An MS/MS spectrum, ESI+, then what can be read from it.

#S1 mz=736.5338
736.5343=1.00 precursor
734.0275=0.01
733.3570=0.01
486.3654=0.01
485.3406=0.01
482.3119=0.02 C26H44NO7+
304.2642=0.01 C20H34NO+
185.0417=0.01 C6H10NaO5+
Best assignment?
Tentative composition C40H75NNaO9+. This scan alone may not settle the call. RT 11.6 min.

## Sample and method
Species: Citrus sinensis
Instrument: maXis 4G
Preparation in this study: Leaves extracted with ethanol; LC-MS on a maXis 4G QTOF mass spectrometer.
Method: maXis 4G LC-MS
Extract: ethanol
Material: leaf
Title: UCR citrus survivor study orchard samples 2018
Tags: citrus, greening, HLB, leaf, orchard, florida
